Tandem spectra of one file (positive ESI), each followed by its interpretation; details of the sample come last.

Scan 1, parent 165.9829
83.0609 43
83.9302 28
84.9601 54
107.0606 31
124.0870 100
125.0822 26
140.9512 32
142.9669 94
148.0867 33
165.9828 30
Reads as inorganic or metal-containing ion. A better scan would help confirm this. Estimated probability 0.78. Eluted at 189 s.

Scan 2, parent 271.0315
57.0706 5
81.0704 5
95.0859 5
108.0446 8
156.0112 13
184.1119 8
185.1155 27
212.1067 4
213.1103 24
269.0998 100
The ion is C9H11N4O2S2+. Much of the strong signal is not assigned to this ion. Eluted at 190 s.

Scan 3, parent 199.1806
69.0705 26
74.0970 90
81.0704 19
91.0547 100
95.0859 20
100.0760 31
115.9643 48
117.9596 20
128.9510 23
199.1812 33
Tentative composition C11H23N2O+. The call may need more than this one scan. Estimated probability 0.81. Eluted at 190 s.
Peaks:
199.1812 C11H23N2O+ (precursor)
100.0760 C5H10NO+ (loss of C6H13N)
95.0859 C7H11+ (loss of C4H12N2O)
91.0547 C7H7+ (loss of C4H16N2O)
81.0704 C6H9+ (loss of C5H14N2O)
74.0970 C4H12N+ (loss of C7H11NO)
69.0705 C5H9+ (loss of C6H14N2O)
Possible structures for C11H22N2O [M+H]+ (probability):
3-cyclohexyl-1,1-diethylurea, CCN(CC)C(=O)NC1CCCCC1 0.23
none of these 0.77

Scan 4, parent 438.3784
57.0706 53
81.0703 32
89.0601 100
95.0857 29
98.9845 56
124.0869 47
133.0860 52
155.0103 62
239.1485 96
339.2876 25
Tentative composition C23H52NO6+. Estimated probability 0.63. Eluted at 190 s.
Peaks:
239.1485 C10H23O6+ (loss of C13H29N)
95.0857 C7H11+
81.0703 C6H9+
57.0706 C4H9+
Possible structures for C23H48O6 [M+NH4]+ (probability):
2-[2-[2-[2-(2-tridecoxyethoxy)ethoxy]ethoxy]ethoxy]ethanol, CCCCCCCCCCCCCOCCOCCOCCOCCOCCO 0.30
CCCCCCCC(CCCCC)OCCOCCOCCOCCOCCO 0.04
none of these 0.66

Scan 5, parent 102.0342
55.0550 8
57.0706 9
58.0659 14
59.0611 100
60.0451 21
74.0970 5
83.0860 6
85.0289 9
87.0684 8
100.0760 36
Not annotated. Eluted at 190 s.

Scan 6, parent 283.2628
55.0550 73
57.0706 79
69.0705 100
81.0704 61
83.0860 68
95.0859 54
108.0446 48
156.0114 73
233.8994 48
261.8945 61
Ion C18H35O2+, likely [M+H]+ of C18H34O2; structure open. Estimated probability 0.75. Eluted at 192 s.
Peaks:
95.0859 C7H11+ (loss of C11H24O2)
83.0860 C6H11+
81.0704 C6H9+
69.0705 C5H9+
57.0706 C4H9+
55.0550 C4H7+

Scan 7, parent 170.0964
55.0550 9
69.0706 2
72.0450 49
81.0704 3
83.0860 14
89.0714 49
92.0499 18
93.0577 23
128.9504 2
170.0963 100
The ion is C12H12N+. Eluted at 194 s.

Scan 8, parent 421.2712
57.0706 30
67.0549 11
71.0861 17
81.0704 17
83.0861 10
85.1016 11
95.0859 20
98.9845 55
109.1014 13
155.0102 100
Tentative composition C21H42O6P+. Estimated probability 0.74. Eluted at 194 s.
Peaks:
155.0102 C3H8O5P+
109.1014 C8H13+
98.9845 H4O4P+
95.0859 C7H11+
85.1016 C6H13+
83.0861 C6H11+
81.0704 C6H9+
71.0861 C5H11+
67.0549 C5H7+
57.0706 C4H9+
Possible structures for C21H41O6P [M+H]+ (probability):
CPA(18:0/0:0), CCCCCCCCCCCCCCCCCC(=O)OCC1COP(=O)(O)O1 0.41
none of these 0.59

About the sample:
Organism: Mus musculus
Acquired on: Q Exactive
Sample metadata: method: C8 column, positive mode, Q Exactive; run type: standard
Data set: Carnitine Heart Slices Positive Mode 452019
